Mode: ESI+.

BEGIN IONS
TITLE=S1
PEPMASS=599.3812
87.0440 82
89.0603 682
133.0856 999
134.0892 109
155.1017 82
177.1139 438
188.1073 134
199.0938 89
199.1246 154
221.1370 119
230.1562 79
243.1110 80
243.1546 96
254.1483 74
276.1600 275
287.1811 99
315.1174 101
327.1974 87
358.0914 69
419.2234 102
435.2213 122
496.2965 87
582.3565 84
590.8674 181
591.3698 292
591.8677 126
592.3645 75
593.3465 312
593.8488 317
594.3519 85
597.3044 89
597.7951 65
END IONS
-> Fragments with one fitting formula: 89.0603 C4H9O2+, 87.0440 C4H7O2+. Commonly read as 89.0603 (polyethylene glycol unit), though other structures fit. Observed at 3.8 min.

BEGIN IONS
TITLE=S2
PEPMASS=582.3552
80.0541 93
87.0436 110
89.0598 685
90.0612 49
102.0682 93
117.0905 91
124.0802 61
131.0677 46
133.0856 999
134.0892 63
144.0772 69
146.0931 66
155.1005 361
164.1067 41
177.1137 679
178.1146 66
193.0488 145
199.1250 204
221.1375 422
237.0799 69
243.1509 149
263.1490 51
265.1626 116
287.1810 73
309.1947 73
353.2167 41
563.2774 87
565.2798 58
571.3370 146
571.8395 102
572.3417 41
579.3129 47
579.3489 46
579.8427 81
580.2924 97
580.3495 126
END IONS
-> Fragments with one fitting formula: 89.0598 C4H9O2+, 87.0436 C4H7O2+. Commonly read as 89.0598 (polyethylene glycol unit), though other structures fit. Ranked ion formulas (unconfirmed): C31H53NO7P+, score 0.31. Observed at 3.8 min.

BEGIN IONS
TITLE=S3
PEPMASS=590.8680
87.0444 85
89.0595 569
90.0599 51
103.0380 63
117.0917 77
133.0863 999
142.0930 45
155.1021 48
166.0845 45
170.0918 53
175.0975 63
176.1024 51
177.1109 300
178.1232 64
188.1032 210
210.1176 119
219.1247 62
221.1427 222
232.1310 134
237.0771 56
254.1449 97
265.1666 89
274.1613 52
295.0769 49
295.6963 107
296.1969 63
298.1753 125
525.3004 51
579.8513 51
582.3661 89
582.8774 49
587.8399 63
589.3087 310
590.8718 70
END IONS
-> Fragments with one fitting formula: 133.0863 C6H13O3+, 117.0917 C6H13O2+, 103.0380 C4H7O3+, 89.0595 C4H9O2+, 87.0444 C4H7O2+. Commonly read as 133.0863 (polyethylene glycol unit), 89.0595 (polyethylene glycol unit), though other structures fit. Observed at 3.8 min.

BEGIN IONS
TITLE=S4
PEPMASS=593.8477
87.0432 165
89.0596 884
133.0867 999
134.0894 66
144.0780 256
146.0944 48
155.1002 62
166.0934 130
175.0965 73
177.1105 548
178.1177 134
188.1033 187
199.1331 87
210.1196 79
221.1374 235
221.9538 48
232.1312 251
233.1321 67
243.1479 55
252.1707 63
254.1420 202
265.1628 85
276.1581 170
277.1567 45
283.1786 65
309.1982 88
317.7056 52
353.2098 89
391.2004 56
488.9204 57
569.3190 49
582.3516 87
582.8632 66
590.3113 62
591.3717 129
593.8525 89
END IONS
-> Fragments with one fitting formula: 89.0596 C4H9O2+, 87.0432 C4H7O2+. Commonly read as 89.0596 (polyethylene glycol unit), though other structures fit. Observed at 3.8 min.

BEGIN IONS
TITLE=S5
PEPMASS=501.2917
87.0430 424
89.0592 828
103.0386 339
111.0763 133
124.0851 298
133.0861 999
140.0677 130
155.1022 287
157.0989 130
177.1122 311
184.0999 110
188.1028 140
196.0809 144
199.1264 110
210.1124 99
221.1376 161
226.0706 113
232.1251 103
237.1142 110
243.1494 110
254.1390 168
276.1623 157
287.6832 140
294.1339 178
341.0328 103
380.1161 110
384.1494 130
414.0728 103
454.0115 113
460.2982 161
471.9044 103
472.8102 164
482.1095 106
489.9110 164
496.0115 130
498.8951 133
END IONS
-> Tentative composition C22H45O12+. Observed at 3.7 min.

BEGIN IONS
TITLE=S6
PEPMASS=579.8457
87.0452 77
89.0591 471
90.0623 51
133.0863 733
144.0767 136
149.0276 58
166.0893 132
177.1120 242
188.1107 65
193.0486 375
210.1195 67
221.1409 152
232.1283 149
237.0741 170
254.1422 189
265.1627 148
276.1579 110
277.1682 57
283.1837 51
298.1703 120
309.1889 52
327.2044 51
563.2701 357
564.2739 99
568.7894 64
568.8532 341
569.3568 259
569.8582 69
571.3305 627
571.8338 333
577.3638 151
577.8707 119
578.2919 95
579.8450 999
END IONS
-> Fragments with one fitting formula: 133.0863 C6H13O3+, 89.0591 C4H9O2+. Commonly read as 133.0863 (polyethylene glycol unit), 89.0591 (polyethylene glycol unit), though other structures fit. Observed at 3.7 min.

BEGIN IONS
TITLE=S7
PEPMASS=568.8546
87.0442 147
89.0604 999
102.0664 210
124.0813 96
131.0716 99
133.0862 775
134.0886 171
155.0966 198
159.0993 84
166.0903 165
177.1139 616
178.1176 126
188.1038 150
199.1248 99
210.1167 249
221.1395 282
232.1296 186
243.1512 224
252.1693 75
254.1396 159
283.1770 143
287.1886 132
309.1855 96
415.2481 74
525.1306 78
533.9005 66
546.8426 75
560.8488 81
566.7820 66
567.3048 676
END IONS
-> Fragments with one fitting formula: 133.0862 C6H13O3+, 89.0604 C4H9O2+, 87.0442 C4H7O2+. Commonly read as 133.0862 (polyethylene glycol unit), 89.0604 (polyethylene glycol unit), though other structures fit. Observed at 3.7 min.

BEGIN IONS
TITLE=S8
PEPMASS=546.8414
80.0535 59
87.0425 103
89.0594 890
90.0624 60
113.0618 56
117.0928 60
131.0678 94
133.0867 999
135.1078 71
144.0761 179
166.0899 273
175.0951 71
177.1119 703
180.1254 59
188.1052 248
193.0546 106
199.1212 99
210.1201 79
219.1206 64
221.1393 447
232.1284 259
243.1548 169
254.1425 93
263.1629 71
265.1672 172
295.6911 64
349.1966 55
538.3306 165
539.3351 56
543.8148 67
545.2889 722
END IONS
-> Fragments with one fitting formula: 144.0761 C5H10N3O2+, 89.0594 C4H9O2+. Commonly read as 89.0594 (polyethylene glycol unit), though other structures fit. Observed at 3.7 min.

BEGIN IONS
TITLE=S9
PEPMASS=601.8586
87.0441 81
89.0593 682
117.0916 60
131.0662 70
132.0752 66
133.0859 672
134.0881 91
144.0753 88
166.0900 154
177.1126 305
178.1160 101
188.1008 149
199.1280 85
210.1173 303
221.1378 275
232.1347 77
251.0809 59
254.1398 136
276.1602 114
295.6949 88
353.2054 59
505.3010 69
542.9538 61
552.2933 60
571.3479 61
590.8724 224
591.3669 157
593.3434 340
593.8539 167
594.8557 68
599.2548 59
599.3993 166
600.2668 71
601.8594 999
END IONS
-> Fragments with one fitting formula: 133.0859 C6H13O3+, 117.0916 C6H13O2+, 89.0593 C4H9O2+, 87.0441 C4H7O2+. Commonly read as 133.0859 (polyethylene glycol unit), 89.0593 (polyethylene glycol unit), though other structures fit. Observed at 3.8 min.

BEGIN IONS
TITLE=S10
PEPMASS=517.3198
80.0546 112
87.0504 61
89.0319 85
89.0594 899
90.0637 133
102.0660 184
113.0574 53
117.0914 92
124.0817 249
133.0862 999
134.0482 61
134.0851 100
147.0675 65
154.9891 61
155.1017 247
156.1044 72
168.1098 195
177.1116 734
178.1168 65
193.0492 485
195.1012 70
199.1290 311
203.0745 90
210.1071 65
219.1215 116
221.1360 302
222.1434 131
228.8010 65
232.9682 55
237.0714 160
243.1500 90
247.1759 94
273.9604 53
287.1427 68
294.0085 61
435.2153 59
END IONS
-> Tentative composition C23H49O12+. Confidence 0.54. Observed at 3.7 min.
Assigned peaks: 219.1215 C10H19O5+ | 195.1012 C11H15O3+ | 193.0492 C10H9O4+ | 177.1116 C8H17O4+ | 133.0862 C6H13O3+ | 117.0914 C6H13O2+ | 89.0594 C4H9O2+
Candidates for C23H48O12 [M+H]+, with the chance of each: COCCOCCOCCOCCOCCOCCOCCOCCOCCOCCOCCO (0.42) | not listed (0.58)

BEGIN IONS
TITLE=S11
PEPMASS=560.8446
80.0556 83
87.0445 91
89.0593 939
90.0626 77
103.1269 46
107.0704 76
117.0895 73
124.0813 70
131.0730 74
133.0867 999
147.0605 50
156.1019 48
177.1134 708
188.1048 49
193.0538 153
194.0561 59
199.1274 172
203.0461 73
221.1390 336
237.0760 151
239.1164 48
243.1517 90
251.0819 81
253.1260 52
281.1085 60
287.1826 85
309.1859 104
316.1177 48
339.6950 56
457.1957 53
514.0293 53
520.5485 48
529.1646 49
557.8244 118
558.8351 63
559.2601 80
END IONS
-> Fragments with one fitting formula: 107.0704 C4H11O3+, 89.0593 C4H9O2+, 87.0445 C4H7O2+. Commonly read as 89.0593 (polyethylene glycol unit), though other structures fit. Observed at 3.7 min.

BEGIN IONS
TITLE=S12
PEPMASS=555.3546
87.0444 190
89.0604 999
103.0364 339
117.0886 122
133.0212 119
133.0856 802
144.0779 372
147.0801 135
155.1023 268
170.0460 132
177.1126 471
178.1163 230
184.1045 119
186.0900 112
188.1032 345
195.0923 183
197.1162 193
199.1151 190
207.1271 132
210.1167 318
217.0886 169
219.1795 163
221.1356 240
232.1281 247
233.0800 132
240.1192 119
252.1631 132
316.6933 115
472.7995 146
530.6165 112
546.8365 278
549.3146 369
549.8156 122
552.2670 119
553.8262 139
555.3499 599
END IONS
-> Tentative composition C30H51O9+. A better scan would help confirm this. Observed at 3.7 min.

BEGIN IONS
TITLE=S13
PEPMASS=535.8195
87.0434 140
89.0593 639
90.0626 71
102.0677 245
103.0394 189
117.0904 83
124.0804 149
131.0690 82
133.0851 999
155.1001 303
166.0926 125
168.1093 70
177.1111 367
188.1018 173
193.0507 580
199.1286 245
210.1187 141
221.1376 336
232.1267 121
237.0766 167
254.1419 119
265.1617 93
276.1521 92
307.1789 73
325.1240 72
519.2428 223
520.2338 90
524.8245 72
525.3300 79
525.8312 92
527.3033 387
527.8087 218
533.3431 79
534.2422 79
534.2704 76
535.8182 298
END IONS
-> Fragments with one fitting formula: 103.0394 C4H7O3+, 89.0593 C4H9O2+, 87.0434 C4H7O2+. Commonly read as 89.0593 (polyethylene glycol unit), though other structures fit. Observed at 3.7 min.

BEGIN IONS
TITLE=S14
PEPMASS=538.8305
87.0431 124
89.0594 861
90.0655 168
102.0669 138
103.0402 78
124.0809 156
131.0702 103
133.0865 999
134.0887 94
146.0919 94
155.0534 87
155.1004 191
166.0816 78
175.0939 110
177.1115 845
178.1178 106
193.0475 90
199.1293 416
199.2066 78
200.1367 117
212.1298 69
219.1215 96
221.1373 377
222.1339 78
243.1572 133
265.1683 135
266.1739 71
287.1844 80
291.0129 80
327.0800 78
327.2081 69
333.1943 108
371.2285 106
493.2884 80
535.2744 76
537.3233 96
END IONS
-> Fragments with one fitting formula: 146.0919 C5H12N3O2+, 133.0865 C6H13O3+, 131.0702 C6H11O3+, 89.0594 C4H9O2+, 87.0431 C4H7O2+. Commonly read as 133.0865 (polyethylene glycol unit), 89.0594 (polyethylene glycol unit), though other structures fit. Observed at 3.7 min.

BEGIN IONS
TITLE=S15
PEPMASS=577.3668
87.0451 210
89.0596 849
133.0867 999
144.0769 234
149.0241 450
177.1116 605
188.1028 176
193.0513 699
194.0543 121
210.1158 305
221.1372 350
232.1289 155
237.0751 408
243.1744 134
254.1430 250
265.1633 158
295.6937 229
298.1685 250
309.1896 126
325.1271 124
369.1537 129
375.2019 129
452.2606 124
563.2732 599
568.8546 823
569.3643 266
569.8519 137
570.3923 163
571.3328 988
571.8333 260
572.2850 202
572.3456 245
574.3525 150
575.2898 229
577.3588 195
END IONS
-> Fragments with one fitting formula: 133.0867 C6H13O3+, 89.0596 C4H9O2+. Commonly read as 133.0867 (polyethylene glycol unit), 89.0596 (polyethylene glycol unit), though other structures fit. Observed at 3.7 min.

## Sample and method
Source: Homo sapiens
Acquired on: maXis impact HD
Sample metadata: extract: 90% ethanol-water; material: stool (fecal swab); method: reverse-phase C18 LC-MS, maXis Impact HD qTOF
Dataset: American Gut Phase 1 - Metabolomics
MassIVE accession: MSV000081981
